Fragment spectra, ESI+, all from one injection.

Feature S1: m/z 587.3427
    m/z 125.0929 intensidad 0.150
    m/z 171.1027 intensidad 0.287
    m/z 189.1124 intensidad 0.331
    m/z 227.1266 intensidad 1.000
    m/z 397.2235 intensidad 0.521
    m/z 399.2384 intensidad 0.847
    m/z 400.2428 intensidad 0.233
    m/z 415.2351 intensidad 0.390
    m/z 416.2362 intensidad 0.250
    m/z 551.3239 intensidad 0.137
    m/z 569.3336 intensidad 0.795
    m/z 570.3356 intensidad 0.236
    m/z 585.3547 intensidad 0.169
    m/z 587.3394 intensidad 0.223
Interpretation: Best ion formula, uncertain: C30H51O11+. A better scan would help confirm this. It comes off at 5.4 min.

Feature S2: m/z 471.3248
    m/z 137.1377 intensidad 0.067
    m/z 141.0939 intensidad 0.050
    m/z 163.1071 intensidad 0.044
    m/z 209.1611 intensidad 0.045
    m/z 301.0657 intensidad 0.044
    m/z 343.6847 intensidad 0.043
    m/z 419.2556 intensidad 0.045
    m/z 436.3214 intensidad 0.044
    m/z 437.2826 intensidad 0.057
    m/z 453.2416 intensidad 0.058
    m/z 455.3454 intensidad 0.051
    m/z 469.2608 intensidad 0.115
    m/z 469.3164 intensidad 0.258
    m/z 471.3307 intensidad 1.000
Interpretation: Low-mass fragments fit 163.1071 C6H15N2O3+. No confident formula. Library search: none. It comes off at 5.5 min.

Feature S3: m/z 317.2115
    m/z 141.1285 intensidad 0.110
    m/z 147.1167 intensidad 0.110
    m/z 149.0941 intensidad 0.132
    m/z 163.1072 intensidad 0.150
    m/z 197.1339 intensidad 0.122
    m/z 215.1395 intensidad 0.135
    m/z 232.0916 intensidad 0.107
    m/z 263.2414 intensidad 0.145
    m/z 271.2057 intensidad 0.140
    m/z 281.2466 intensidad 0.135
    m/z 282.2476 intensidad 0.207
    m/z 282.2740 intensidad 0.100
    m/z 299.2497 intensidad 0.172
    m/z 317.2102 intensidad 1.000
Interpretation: Best ion formula, uncertain: C20H29O3+. It comes off at 5.3 min.

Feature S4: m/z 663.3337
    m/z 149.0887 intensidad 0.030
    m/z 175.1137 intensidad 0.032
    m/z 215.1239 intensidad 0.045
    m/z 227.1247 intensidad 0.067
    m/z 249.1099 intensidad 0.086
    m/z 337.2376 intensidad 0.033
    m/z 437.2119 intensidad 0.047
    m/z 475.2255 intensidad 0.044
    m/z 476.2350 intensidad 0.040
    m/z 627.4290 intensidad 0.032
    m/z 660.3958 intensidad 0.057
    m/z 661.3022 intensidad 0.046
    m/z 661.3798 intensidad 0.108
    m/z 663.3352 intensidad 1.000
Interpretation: Best ion formula, uncertain: C33H52NaO12+. A better scan would help confirm this. It comes off at 5.4 min.

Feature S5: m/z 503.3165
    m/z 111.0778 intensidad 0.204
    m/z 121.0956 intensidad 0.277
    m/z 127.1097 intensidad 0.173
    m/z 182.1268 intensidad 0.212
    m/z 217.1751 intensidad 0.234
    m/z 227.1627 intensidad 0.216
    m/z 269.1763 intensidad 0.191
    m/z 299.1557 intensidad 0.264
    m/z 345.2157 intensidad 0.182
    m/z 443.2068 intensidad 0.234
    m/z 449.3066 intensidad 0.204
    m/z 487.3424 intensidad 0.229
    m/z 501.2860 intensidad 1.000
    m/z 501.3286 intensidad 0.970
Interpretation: No confident formula. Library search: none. It comes off at 5.5 min.

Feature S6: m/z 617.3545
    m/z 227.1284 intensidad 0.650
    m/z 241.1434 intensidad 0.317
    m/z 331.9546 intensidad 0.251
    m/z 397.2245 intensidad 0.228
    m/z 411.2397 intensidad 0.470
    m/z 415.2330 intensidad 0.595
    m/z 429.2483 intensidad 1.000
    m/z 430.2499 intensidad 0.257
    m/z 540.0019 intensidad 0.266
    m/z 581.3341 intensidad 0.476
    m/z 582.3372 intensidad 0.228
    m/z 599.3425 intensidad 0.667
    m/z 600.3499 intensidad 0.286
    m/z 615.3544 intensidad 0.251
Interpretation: Composition C31H53O12+; not identified further. A better scan would help confirm this. It comes off at 5.2 min.

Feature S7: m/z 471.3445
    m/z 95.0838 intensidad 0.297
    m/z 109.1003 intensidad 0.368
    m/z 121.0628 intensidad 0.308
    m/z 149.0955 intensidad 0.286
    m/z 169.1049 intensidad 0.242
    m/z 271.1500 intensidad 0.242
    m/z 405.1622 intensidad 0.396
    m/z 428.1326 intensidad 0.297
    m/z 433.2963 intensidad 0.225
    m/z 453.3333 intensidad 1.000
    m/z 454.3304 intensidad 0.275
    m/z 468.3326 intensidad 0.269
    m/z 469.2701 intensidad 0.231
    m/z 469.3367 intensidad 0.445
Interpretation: Best ion formula, uncertain: C30H47O4+. A better scan would help confirm this. It comes off at 5.4 min.

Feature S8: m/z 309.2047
    m/z 125.0951 intensidad 0.049 C8H13O+
    m/z 193.1224 intensidad 1.000 C12H17O2+
    m/z 194.1269 intensidad 0.197
    m/z 291.1948 intensidad 0.118 C18H27O3+ (loss of H2O)
    m/z 293.2042 intensidad 0.058
    m/z 307.1873 intensidad 0.067
Interpretation: Tentatively the lipid FA 18:4;O2 (C18H28O4, [M+H]+). A better scan would help confirm this. Confidence 0.54. It comes off at 5.6 min.

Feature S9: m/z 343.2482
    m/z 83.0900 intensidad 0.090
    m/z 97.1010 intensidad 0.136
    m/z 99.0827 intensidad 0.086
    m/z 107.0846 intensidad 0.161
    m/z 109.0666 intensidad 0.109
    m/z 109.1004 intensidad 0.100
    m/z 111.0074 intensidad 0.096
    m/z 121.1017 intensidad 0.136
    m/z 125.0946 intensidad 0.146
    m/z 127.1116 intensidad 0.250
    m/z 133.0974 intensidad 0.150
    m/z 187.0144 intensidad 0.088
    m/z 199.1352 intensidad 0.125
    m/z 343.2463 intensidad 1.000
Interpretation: Best ion formula, uncertain: C19H35O5+. A better scan would help confirm this. It comes off at 5.2 min.

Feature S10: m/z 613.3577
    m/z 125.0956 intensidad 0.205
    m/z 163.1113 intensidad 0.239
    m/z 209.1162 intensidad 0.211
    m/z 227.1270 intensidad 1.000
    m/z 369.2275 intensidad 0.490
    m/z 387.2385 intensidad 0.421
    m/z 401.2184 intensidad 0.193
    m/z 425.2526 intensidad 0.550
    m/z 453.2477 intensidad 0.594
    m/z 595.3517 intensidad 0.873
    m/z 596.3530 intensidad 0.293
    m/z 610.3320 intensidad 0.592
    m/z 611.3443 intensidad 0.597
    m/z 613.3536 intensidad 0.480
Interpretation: Low-mass fragments fit 163.1113 C11H15O+, 125.0956 C8H13O+. No confident formula. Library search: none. It comes off at 5.3 min.

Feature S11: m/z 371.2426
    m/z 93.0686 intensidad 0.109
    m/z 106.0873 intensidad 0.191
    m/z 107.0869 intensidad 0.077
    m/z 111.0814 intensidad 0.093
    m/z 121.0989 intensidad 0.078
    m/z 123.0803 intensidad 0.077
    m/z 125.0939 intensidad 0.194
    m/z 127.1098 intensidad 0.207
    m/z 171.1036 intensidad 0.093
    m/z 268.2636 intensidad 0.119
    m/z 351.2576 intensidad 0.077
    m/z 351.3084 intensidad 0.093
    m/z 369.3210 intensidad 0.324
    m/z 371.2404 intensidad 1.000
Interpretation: Best ion formula, uncertain: C20H35O6+. A better scan would help confirm this. It comes off at 5.3 min.

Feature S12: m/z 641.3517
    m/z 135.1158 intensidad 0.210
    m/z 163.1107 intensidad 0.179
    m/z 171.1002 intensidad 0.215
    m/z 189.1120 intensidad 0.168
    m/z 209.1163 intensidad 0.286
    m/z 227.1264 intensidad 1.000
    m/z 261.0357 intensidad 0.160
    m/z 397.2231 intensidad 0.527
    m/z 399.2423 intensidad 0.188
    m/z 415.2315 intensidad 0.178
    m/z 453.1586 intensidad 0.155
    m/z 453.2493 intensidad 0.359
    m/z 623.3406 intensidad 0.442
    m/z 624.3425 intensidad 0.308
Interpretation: Losses from the precursor: H2O to 623.3406. Low-mass fragments fit 135.1158 C10H15+. No confident formula. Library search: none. It comes off at 5.4 min.

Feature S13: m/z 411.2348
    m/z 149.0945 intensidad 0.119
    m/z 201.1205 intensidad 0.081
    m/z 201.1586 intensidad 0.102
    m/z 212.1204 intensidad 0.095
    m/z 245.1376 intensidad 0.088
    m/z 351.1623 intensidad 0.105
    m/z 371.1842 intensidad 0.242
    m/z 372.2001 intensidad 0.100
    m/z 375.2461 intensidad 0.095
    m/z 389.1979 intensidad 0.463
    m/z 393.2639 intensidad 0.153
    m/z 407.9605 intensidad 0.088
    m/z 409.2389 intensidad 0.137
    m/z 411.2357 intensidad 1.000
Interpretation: No confident formula. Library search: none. It comes off at 5.3 min.

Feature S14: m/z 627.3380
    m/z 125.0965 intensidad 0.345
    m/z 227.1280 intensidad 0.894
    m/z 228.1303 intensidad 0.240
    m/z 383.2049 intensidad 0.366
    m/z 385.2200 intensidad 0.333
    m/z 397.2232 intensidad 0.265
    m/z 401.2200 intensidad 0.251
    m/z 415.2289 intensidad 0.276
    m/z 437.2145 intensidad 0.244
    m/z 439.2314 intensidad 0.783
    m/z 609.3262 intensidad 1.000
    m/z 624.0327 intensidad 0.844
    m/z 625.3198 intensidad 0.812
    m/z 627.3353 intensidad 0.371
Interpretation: Losses from the precursor: H2O to 609.3262. Low-mass fragments fit 125.0965 C8H13O+. No confident formula. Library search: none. It comes off at 5.2 min.

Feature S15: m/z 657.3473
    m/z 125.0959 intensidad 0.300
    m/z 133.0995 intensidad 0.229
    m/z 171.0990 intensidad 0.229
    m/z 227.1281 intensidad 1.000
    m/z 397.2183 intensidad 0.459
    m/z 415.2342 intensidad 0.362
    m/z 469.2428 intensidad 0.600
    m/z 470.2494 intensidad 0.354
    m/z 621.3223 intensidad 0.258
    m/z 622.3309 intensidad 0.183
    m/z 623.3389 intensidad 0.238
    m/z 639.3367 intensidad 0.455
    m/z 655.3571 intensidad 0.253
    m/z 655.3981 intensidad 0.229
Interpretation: Losses from the precursor: H2O to 639.3367. Low-mass fragments fit 125.0959 C8H13O+. Ranked ion formulas (unconfirmed): C38H49N4O4S+ (score 0.12, explains 75%). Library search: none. It comes off at 5.2 min.

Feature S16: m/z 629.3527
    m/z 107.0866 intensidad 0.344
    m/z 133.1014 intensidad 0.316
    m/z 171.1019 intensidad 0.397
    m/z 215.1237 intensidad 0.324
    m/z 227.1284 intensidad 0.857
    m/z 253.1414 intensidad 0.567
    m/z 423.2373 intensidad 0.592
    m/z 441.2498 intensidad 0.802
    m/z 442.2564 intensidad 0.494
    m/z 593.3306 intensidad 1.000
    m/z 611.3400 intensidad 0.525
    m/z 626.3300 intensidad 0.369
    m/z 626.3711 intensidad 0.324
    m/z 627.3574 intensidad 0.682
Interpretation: Losses from the precursor: H2O to 611.3400, 2 H2O to 593.3306. Low-mass fragments fit 133.1014 C10H13+. No confident formula. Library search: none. It comes off at 5.4 min.

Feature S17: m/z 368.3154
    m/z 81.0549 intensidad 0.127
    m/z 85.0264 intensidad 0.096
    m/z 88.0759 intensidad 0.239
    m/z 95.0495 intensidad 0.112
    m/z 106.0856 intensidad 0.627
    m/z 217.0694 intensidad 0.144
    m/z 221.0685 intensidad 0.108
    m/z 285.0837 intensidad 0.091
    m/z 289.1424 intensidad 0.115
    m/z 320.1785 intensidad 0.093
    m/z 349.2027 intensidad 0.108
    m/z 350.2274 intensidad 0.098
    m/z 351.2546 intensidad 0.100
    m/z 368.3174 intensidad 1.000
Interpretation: Low-mass fragments fit 106.0856 C4H12NO2+, 95.0495 C6H7O+, 88.0759 C4H10NO+. Ranked ion formulas (unconfirmed): C22H42NO3+ (score 0.10, explains 23%). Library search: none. It comes off at 5.2 min.

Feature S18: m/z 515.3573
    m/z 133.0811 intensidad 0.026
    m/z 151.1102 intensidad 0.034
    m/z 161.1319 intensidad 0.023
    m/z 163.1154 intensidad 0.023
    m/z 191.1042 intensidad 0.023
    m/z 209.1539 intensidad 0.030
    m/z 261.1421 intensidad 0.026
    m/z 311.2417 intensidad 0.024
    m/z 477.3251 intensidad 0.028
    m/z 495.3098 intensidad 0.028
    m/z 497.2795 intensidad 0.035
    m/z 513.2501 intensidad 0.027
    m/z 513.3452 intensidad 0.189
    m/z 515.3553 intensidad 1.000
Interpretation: Best ion formula, uncertain: C28H51O8+. A better scan would help confirm this. It comes off at 5.5 min.

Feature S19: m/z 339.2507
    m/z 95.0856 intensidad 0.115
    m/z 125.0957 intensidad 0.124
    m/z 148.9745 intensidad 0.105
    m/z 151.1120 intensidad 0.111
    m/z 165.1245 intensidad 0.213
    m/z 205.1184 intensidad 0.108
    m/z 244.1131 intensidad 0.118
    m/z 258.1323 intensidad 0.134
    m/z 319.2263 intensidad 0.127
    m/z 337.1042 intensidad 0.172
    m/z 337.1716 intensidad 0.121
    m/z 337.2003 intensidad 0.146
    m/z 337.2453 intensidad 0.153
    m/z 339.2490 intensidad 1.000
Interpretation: Tentatively 9,10-Dihydroxystearic acid, CCCCCCCCC(O)C(O)CCCCCCCC(=O)O or a related isomer (C18H36O4, [M+Na]+). It comes off at 5.3 min.

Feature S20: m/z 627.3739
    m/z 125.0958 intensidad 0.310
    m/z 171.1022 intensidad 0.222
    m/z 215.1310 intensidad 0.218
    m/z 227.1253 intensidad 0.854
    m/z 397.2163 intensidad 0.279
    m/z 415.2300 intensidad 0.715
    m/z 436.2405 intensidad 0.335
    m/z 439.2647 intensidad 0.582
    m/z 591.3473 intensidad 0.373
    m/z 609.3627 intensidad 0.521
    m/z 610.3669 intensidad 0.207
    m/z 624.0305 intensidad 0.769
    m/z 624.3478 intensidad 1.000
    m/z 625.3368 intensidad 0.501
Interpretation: Losses from the precursor: H2O to 609.3627. Low-mass fragments fit 125.0958 C8H13O+. No confident formula. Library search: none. It comes off at 5.4 min.

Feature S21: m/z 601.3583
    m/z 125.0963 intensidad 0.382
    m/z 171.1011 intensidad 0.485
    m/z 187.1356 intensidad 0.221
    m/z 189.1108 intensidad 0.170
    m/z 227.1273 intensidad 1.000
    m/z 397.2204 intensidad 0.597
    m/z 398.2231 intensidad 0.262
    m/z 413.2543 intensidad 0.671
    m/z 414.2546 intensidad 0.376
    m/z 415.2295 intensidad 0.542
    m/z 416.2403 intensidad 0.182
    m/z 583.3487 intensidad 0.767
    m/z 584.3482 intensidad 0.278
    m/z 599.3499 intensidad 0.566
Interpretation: Low-mass fragments fit 171.1011 C9H15O3+, 125.0963 C8H13O+. No confident formula. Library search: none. It comes off at 5.5 min.

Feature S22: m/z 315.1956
    m/z 95.0848 intensidad 0.037 C7H11+
    m/z 145.0612 intensidad 0.044
    m/z 147.0825 intensidad 0.091
    m/z 157.0582 intensidad 0.059
    m/z 157.0885 intensidad 0.046
    m/z 171.0798 intensidad 0.105 C12H11O+
    m/z 187.1121 intensidad 0.643 C13H15O+
    m/z 188.1143 intensidad 0.096
    m/z 213.1275 intensidad 0.046 C15H17O+
    m/z 255.2301 intensidad 0.040
    m/z 269.1872 intensidad 0.062
    m/z 279.2260 intensidad 0.064
    m/z 313.2321 intensidad 0.090
    m/z 315.1946 intensidad 1.000 C20H27O3+ (precursor)
Interpretation: Tentatively CC(C)c1ccc2c(c1)C(=O)CC1C(C)(C(=O)O)CCCC21C or a related isomer (C20H26O3, [M+H]+). Likely class: Prenol lipids. Confidence 0.65. It comes off at 5.5 min.
Structure candidates for C20H26O3 [M+H]+, most likely first: CC(C)c1ccc2c(c1)C(=O)CC1C(C)(C(=O)O)CCCC21C, p=0.43; something else, p=0.57

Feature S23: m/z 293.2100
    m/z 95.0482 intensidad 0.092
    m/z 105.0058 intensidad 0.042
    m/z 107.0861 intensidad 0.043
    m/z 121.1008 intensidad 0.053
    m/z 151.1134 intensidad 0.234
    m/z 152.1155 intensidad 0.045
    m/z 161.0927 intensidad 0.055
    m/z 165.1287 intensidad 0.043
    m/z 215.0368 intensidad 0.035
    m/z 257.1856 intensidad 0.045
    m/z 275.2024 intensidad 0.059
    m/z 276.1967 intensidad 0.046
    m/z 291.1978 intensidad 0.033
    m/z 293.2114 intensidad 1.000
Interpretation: Composition C18H29O3+; not identified further. A better scan would help confirm this. It comes off at 5.5 min.

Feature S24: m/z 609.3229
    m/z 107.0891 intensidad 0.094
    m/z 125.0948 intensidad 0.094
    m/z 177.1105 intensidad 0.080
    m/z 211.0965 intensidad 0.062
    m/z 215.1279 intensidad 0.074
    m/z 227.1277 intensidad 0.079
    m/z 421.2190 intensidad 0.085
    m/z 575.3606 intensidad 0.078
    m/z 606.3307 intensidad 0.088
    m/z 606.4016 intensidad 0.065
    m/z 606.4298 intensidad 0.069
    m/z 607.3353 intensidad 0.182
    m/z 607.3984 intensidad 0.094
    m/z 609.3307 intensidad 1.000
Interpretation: No confident formula. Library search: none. It comes off at 5.4 min.

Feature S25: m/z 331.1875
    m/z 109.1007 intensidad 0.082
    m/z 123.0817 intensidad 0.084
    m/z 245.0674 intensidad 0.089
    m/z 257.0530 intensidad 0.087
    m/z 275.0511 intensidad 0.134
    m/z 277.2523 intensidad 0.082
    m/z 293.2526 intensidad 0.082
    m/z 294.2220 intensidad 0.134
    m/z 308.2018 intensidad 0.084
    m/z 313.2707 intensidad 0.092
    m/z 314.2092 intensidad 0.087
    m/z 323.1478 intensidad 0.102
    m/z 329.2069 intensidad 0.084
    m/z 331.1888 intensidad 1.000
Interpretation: Best ion formula, uncertain: C18H28NaO4+. It comes off at 5.6 min.

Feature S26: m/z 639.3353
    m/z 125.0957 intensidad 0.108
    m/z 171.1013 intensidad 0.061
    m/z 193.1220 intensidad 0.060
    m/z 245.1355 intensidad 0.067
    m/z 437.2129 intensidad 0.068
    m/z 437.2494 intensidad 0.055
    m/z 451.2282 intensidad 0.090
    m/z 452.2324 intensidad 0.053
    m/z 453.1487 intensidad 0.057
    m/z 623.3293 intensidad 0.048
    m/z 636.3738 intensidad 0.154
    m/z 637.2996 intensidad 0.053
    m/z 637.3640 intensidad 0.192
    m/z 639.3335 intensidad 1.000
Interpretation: Best ion formula, uncertain: C31H52NaO12+. A better scan would help confirm this. It comes off at 5.3 min.

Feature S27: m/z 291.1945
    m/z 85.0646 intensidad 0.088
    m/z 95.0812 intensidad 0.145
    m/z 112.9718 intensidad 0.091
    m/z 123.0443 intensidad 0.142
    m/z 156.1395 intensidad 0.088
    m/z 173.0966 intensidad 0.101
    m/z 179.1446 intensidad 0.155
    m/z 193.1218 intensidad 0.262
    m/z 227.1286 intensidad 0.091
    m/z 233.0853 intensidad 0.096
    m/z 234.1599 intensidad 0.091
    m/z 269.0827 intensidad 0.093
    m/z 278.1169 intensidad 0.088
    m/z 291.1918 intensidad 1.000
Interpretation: Low-mass fragments fit 123.0443 C7H7O2+, 85.0646 C5H9O+. No confident formula. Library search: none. It comes off at 5.6 min.

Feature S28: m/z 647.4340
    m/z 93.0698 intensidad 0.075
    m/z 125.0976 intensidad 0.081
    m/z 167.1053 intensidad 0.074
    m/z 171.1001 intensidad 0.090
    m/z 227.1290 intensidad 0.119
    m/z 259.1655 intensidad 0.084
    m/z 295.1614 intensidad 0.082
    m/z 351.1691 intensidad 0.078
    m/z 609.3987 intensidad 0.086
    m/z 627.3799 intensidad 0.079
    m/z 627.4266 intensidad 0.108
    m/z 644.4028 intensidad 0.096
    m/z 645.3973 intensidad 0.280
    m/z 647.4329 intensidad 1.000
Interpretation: Losses from the precursor: HF to 627.4266. Low-mass fragments fit 93.0698 C7H9+. No confident formula. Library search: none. It comes off at 5.5 min.

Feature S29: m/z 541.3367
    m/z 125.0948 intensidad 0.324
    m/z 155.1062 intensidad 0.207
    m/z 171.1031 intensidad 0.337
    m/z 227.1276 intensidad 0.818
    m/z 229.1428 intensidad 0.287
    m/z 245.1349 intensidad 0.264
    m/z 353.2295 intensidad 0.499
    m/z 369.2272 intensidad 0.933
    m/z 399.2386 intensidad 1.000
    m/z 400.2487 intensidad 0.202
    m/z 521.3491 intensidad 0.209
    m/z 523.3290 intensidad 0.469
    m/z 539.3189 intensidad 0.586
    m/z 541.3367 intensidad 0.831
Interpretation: Low-mass fragments fit 155.1062 C9H15O2+. No confident formula. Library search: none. It comes off at 5.3 min.
